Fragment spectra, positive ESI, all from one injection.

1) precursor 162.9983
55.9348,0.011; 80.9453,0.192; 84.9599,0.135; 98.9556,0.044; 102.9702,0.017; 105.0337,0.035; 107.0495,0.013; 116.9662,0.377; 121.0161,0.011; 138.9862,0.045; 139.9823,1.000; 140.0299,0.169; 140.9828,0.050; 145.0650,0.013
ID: Reads as inorganic or metal-containing ion. Estimated probability 0.80. Retention time: 363 s.

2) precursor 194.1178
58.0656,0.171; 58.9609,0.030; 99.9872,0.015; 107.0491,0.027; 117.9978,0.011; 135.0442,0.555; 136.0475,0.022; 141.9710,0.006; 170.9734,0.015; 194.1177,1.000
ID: Tentatively (4-carboxyphenyl)methyl-trimethylazanium, C[N+](C)(C)Cc1ccc(C(=O)O)cc1 (C11H16NO2, [M]+). Estimated probability 0.57. Retention time: 359 s.
Candidates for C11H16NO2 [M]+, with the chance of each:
- (4-carboxyphenyl)methyl-trimethylazanium, C[N+](C)(C)Cc1ccc(C(=O)O)cc1 (57%)
- (3-carboxyphenyl)methyl-trimethylazanium, C[N+](C)(C)Cc1cccc(C(=O)O)c1 (6%)
- none of these (37%)
Peaks:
- m/z 58.0656 C3H8N+
- m/z 107.0491 C7H7O+
- m/z 135.0442 C8H7O2+
- m/z 194.1177 C11H16NO2+ (precursor)

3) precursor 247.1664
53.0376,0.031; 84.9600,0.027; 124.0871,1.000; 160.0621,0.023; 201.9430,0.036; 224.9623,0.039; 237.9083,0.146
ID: Ion formula probably C12H19N6+. Estimated probability 0.89. Retention time: 359 s.
Peaks:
- m/z 124.0871 C6H10N3+

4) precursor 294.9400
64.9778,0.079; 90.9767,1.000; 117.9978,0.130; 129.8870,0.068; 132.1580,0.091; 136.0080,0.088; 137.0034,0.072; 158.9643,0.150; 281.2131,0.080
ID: Reads as inorganic or metal-containing ion. Estimated probability 0.80. Retention time: 369 s.

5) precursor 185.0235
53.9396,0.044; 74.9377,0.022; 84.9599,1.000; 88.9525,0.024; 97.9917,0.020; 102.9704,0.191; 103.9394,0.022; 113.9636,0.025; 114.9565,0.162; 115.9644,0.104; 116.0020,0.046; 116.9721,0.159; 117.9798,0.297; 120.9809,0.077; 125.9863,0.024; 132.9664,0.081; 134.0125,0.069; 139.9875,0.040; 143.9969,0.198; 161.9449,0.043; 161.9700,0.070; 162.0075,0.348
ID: Reads as inorganic or metal-containing ion. Estimated probability 0.80. Retention time: 361 s.

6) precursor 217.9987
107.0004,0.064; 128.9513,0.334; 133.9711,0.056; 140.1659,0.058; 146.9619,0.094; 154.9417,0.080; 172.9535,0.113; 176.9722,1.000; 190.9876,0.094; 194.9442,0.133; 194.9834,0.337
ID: Reads as inorganic or metal-containing ion. Estimated probability 0.80. Retention time: 363 s.

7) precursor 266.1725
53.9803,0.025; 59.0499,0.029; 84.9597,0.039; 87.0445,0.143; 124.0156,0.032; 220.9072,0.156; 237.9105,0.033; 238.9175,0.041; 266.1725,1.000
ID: Composition C13H25NNaO3+; not identified further. Another ion of the same compound would help confirm this. Retention time: 359 s.

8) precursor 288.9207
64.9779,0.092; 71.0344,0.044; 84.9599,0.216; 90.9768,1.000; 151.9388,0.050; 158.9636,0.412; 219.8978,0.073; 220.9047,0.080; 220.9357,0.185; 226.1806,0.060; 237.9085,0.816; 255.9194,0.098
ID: Reads as inorganic or metal-containing ion. Estimated probability 0.80. Retention time: 366 s.

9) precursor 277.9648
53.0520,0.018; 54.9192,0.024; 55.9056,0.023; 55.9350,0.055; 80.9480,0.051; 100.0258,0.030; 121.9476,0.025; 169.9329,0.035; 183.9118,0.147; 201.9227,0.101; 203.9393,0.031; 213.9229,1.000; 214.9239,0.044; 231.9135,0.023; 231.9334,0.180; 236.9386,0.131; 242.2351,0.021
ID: Reads as inorganic or metal-containing ion. Estimated probability 0.80. Retention time: 368 s.

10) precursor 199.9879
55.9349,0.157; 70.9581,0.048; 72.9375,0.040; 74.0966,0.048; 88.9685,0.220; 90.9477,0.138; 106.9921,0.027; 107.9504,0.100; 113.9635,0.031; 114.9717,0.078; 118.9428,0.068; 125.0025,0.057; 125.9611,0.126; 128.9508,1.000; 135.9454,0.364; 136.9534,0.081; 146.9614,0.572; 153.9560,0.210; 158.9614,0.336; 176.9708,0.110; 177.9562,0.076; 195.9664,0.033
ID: Reads as inorganic or metal-containing ion. Estimated probability 0.80. Retention time: 356 s.

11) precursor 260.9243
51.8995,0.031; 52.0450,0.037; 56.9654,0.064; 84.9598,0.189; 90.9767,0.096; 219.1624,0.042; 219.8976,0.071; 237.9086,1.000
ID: Reads as inorganic or metal-containing ion. Estimated probability 0.80. Retention time: 364 s.

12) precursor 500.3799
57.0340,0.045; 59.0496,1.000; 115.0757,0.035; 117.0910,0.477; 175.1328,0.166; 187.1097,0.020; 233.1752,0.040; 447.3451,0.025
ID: [M+NH4]+ of C24H50O9, probably PPG (8), CC(O)COC(C)COC(C)COC(C)COC(C)COC(C)COC(C)COC(C)CO. Class: Organooxygen compounds. Estimated probability 0.72. Retention time: 364 s.
Candidates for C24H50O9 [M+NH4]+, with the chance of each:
- PPG (8), CC(O)COC(C)COC(C)COC(C)COC(C)COC(C)COC(C)COC(C)CO (72%)
- CC(O)COC(C)COC(C)COC(C)COCC(C)OCC(C)OCC(C)OCC(C)O (6%)
- none of these (22%)
Peaks:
- m/z 57.0340 C3H5O+
- m/z 59.0496 C3H7O+
- m/z 117.0910 C6H13O2+
- m/z 175.1328 C9H19O3+

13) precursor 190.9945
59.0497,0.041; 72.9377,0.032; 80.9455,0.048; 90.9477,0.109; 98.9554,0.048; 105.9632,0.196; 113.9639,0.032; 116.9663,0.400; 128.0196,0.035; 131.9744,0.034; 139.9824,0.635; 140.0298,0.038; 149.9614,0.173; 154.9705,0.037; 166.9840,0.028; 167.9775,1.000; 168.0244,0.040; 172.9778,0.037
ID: Reads as inorganic or metal-containing ion. Estimated probability 0.80. Retention time: 372 s.

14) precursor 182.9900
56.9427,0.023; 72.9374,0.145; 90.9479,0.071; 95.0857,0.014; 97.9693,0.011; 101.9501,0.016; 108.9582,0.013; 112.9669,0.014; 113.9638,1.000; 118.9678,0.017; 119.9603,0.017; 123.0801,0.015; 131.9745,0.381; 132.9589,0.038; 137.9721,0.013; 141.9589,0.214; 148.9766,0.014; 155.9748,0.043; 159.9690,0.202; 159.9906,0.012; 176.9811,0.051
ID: Reads as inorganic or metal-containing ion. Estimated probability 0.80. Retention time: 363 s.

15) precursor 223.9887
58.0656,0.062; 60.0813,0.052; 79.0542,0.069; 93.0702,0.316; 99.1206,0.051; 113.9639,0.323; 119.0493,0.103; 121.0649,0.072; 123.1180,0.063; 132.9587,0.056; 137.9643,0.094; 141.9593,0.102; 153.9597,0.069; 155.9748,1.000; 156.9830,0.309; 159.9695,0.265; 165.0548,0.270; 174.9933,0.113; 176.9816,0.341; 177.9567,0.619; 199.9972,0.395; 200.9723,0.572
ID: Reads as inorganic or metal-containing ion. Estimated probability 0.80. Retention time: 372 s.

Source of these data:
Acquired on: Q-Exactive plus
Study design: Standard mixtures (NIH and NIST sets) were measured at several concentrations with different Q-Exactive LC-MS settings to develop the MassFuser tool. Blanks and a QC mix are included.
Dose: concentration level 4
Method: MS1 resolution 35K, TOP4
Material: NIH standard mixture
Run type: standard
Dataset: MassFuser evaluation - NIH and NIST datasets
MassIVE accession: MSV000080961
